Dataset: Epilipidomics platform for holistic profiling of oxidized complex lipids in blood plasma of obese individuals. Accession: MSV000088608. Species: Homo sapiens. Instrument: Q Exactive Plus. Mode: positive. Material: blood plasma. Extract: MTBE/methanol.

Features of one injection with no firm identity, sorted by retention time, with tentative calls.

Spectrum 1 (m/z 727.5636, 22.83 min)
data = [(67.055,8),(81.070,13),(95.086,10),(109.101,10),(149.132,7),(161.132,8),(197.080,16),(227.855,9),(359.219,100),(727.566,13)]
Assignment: Fragments with one fitting formula: 109.101 C8H13+, 95.086 C7H11+, 81.070 C6H9+, 67.055 C5H7+. Formula: undetermined. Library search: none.

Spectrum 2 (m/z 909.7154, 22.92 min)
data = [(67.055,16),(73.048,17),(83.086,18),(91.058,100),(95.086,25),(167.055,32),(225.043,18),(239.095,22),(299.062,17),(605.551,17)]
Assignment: Fragments with one fitting formula: 95.086 C7H11+, 83.086 C6H11+. Formula: undetermined. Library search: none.

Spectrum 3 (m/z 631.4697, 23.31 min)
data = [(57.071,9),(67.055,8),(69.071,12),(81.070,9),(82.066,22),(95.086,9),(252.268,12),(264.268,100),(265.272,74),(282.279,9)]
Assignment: Fragments with one fitting formula: 95.086 C7H11+, 82.066 C5H8N+, 81.070 C6H9+. Formula: undetermined. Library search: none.

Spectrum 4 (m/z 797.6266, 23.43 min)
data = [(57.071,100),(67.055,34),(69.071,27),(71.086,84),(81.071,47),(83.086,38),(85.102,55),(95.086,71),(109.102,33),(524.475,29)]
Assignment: Fragments with one fitting formula: 109.102 C8H13+, 95.086 C7H11+, 85.102 C6H13+, 83.086 C6H11+, 81.071 C6H9+, 71.086 C5H11+. Formula: undetermined. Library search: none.

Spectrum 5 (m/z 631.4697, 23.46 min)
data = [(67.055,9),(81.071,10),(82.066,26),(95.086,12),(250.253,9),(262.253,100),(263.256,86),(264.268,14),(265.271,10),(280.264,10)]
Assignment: Fragments with one fitting formula: 95.086 C7H11+, 82.066 C5H8N+, 81.071 C6H9+. Formula: undetermined. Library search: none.

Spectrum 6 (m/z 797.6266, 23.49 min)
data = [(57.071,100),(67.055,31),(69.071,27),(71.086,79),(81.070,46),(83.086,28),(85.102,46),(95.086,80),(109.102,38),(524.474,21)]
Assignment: Fragments with one fitting formula: 109.102 C8H13+, 95.086 C7H11+, 85.102 C6H13+, 83.086 C6H11+, 81.070 C6H9+, 71.086 C5H11+. Formula: undetermined. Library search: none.

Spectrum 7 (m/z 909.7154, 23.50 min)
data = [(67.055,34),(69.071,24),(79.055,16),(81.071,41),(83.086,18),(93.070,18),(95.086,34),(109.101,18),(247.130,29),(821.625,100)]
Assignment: Best ion formula, uncertain: C55H98NaO8+. (p = 0.80).
Fragment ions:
m/z 67.055 C5H7+
m/z 69.071 C5H9+
m/z 79.055 C6H7+
m/z 81.071 C6H9+
m/z 83.086 C6H11+
m/z 93.070 C7H9+
m/z 95.086 C7H11+
m/z 109.101 C8H13+

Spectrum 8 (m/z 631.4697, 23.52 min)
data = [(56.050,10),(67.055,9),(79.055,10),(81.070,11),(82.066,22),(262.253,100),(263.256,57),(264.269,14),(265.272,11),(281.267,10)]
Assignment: Fragments with one fitting formula: 82.066 C5H8N+, 81.070 C6H9+, 79.055 C6H7+. Formula: undetermined. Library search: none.

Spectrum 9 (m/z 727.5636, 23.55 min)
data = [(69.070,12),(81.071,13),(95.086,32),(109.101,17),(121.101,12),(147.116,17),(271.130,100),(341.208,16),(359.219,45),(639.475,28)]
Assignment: Fragments with one fitting formula: 121.101 C9H13+, 109.101 C8H13+, 95.086 C7H11+, 81.071 C6H9+, 69.070 C5H9+. Formula: undetermined. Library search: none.

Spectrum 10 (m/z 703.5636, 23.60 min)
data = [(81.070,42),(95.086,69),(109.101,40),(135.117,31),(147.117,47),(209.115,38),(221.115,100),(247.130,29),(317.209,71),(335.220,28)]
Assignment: Best ion formula, uncertain: C45H76NaO4+. This ion alone may not settle the call. (p = 0.69).
Fragment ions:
m/z 81.070 C6H9+
m/z 95.086 C7H11+
m/z 109.101 C8H13+
m/z 135.117 C10H15+
m/z 147.117 C11H15+
m/z 209.115 C10H18NaO3+
m/z 335.220 C18H32NaO4+

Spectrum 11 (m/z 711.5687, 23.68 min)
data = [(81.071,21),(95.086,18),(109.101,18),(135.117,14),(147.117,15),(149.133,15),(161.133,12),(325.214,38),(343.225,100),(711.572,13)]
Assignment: Best ion formula, uncertain: C47H76NaO3+.

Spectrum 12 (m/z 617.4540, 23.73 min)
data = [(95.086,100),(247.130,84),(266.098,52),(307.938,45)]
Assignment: Best ion formula, uncertain: C34H66O7P+. A better scan would help confirm this. Some main peaks are unassigned, so the spectrum may be mixed.

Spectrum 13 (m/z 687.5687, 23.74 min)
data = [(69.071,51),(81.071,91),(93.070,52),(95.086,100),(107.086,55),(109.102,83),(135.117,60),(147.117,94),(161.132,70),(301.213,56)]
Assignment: Best ion formula, uncertain: C45H76NaO3+. A better scan would help confirm this. (p = 0.72).
Fragment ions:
m/z 69.071 C5H9+
m/z 81.071 C6H9+
m/z 93.070 C7H9+
m/z 95.086 C7H11+
m/z 107.086 C8H11+
m/z 109.102 C8H13+
m/z 135.117 C10H15+
m/z 147.117 C11H15+
m/z 161.132 C12H17+

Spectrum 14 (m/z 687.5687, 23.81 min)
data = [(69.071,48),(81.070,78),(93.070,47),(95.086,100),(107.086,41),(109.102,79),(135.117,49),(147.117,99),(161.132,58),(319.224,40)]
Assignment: Best ion formula, uncertain: C45H76NaO3+. A better scan would help confirm this. (p = 0.75).
Fragment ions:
m/z 69.071 C5H9+
m/z 81.070 C6H9+
m/z 93.070 C7H9+
m/z 95.086 C7H11+
m/z 107.086 C8H11+
m/z 109.102 C8H13+
m/z 135.117 C10H15+
m/z 147.117 C11H15+
m/z 161.132 C12H17+

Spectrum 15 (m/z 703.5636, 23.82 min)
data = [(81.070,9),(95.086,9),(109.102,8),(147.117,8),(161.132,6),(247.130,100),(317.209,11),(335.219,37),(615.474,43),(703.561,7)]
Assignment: Best ion formula, uncertain: C45H76NaO4+.
